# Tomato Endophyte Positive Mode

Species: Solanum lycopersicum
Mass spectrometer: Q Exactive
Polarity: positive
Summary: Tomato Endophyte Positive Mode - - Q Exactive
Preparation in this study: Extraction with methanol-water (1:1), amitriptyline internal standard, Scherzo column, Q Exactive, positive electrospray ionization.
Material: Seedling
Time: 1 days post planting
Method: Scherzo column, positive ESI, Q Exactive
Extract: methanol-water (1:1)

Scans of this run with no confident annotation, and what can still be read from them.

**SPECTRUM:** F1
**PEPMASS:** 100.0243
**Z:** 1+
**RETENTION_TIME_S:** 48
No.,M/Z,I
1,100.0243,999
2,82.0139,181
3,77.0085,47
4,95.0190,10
Likely magnesium adduct ion: MgC2H6NO2+. Confidence 0.55.

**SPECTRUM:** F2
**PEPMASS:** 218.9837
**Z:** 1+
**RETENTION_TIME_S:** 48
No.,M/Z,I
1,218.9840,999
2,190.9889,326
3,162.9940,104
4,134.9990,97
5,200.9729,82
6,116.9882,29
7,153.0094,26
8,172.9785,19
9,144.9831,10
Likely calcium adduct ion: CaC8H5NO4+. Confidence 0.87.

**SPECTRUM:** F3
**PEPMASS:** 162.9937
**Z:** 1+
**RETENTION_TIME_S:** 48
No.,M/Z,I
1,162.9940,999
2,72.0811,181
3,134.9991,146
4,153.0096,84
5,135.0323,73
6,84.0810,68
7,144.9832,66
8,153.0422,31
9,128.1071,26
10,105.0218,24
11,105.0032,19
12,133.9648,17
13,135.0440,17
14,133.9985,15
Likely calcium adduct ion: CaC6H5NO2+. A better scan would help confirm this. Confidence 0.70.

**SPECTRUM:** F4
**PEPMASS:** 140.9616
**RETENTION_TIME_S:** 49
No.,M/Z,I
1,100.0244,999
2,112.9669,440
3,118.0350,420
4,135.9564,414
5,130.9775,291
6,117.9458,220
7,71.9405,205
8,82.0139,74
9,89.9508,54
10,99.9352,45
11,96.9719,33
Reads as inorganic or metal-containing ion. Confidence 0.80.

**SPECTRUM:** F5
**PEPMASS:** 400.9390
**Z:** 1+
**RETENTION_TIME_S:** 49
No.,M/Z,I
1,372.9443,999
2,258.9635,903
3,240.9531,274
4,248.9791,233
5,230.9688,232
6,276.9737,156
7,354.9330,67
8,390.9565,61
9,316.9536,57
Reads as inorganic or metal-containing ion. Confidence 0.80.

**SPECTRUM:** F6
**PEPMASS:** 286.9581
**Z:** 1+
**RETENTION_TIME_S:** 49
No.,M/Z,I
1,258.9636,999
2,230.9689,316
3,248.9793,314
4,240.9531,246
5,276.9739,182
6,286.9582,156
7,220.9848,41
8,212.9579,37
Reads as inorganic or metal-containing ion. Confidence 0.80.

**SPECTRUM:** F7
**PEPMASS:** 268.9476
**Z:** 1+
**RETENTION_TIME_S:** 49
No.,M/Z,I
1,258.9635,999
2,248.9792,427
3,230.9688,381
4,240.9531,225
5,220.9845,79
Reads as inorganic or metal-containing ion. Confidence 0.80.

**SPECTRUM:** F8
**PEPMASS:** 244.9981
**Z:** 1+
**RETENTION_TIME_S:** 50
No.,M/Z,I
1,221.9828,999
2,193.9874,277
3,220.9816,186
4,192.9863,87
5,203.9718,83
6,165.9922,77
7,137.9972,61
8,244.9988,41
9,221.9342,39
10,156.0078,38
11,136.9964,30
Reads as inorganic or metal-containing ion. Confidence 0.80.

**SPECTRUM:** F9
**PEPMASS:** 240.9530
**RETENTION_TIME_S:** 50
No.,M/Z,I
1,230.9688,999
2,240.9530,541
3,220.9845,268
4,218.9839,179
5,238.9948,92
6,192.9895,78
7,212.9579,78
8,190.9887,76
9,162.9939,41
Reads as inorganic or metal-containing ion. Confidence 0.80.

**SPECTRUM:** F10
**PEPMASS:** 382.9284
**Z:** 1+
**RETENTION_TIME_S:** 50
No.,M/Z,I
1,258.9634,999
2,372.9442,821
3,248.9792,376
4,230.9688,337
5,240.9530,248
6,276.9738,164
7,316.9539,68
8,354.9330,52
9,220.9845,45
Reads as inorganic or metal-containing ion. Confidence 0.80.

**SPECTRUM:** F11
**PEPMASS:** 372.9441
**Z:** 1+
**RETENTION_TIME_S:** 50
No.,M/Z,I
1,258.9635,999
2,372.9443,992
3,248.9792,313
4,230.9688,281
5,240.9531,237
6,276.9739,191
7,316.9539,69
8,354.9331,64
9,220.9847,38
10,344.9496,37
Reads as inorganic or metal-containing ion. Confidence 0.80.

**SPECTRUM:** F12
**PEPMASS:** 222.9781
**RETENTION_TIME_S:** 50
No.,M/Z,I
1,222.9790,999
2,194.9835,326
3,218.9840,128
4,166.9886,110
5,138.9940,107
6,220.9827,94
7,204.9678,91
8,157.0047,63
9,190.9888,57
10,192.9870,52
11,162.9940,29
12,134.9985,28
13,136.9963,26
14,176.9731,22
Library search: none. Formula: undetermined. Precursor loses H2O to 204.9678, CO to 194.9835.

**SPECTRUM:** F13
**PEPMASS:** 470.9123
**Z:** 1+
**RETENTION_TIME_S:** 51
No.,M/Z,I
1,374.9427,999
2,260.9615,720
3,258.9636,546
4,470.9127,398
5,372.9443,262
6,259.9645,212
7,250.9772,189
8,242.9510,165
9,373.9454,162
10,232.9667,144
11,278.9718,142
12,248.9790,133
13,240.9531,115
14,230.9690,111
Reads as inorganic or metal-containing ion. Confidence 0.80.

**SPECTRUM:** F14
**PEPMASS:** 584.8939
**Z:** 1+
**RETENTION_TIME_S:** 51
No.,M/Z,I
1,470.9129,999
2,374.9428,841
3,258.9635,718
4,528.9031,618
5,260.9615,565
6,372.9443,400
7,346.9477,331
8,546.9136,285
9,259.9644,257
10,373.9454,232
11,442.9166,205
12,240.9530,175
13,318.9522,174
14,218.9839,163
Reads as inorganic or metal-containing ion. Confidence 0.80.

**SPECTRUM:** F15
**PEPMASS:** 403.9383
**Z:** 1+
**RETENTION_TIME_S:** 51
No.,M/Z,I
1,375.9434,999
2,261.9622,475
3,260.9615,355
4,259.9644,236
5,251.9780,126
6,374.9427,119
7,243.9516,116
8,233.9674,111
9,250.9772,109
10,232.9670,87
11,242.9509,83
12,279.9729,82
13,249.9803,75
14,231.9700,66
Reads as inorganic or metal-containing ion. Confidence 0.80.

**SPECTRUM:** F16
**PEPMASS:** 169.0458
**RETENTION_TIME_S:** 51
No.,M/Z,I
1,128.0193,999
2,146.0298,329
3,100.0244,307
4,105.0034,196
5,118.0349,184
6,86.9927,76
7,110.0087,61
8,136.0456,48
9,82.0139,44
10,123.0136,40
Likely magnesium adduct ion: MgC5H9N2O3+. Confidence 0.93.

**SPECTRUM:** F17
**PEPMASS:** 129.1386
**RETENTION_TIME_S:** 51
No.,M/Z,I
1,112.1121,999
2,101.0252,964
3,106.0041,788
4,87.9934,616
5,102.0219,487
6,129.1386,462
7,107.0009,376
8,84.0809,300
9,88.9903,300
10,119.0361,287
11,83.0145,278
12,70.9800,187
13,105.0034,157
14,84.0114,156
Ion C7H17N2+, likely [M+H]+ of C7H16N2; structure open. Much of the strong signal is not assigned to this ion.

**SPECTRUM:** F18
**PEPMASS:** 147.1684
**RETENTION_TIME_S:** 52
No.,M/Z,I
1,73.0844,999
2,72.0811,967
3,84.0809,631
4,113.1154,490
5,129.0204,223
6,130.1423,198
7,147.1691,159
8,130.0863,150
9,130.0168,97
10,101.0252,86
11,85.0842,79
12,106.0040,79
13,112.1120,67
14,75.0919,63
Ion formula C7H20N3+; adduct and structure open. The selected precursor is its M+1 isotope peak.

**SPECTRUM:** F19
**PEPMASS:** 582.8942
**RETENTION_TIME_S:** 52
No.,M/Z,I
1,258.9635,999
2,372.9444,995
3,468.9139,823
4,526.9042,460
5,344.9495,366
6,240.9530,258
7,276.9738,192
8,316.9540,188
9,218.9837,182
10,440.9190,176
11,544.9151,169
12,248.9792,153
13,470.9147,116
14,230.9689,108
Reads as inorganic or metal-containing ion. Confidence 0.80.

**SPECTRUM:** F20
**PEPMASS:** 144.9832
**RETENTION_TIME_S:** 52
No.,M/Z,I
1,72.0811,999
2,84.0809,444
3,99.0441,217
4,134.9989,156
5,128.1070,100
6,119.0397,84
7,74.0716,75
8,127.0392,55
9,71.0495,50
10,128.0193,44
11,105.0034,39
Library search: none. Formula: undetermined.

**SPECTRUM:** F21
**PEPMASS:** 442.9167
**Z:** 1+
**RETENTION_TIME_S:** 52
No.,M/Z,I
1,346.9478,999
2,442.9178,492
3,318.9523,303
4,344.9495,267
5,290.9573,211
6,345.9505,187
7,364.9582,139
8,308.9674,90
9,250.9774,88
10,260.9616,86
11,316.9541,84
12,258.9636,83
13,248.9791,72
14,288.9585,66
Reads as inorganic or metal-containing ion. Confidence 0.80.

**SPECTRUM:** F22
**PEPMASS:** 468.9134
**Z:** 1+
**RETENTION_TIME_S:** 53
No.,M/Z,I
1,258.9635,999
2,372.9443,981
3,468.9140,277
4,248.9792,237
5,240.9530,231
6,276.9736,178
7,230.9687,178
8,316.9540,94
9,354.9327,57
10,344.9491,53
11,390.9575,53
Reads as inorganic or metal-containing ion. Confidence 0.80.

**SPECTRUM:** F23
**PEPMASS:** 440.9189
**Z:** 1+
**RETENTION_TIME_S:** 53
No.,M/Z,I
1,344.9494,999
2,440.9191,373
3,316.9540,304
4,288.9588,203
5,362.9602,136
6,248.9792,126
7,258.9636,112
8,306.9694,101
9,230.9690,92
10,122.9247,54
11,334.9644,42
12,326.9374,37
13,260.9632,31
Reads as inorganic or metal-containing ion. Confidence 0.80.

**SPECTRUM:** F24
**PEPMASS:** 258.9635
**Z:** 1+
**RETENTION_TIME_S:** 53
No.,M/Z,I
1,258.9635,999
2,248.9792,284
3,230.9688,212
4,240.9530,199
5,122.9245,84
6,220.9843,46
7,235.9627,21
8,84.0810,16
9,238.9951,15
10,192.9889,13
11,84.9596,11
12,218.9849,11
Reads as inorganic or metal-containing ion. Confidence 0.80.

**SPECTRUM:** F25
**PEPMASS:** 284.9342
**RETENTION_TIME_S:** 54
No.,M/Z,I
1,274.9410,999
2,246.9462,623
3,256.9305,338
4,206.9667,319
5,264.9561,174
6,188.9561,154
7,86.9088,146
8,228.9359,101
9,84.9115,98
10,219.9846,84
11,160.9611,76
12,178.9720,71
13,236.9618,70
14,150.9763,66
Reads as inorganic or metal-containing ion. Confidence 0.80.

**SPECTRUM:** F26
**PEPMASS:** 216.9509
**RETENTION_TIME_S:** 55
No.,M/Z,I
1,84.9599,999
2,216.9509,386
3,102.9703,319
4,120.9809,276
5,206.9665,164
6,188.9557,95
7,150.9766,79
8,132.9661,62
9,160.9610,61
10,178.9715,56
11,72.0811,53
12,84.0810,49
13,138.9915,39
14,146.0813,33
Reads as inorganic or metal-containing ion. Confidence 0.80.

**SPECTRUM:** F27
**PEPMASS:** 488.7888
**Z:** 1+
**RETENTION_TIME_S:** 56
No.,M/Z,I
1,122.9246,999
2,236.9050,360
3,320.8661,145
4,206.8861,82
Reads as inorganic or metal-containing ion. Confidence 0.80.

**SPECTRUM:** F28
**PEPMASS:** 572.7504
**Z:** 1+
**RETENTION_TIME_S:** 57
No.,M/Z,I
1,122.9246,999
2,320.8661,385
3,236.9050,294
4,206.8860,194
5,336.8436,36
Reads as inorganic or metal-containing ion. Confidence 0.80.

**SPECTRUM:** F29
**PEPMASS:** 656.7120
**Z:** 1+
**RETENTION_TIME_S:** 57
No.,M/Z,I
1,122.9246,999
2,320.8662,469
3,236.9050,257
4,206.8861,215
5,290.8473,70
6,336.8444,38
Reads as inorganic or metal-containing ion. Confidence 0.80.
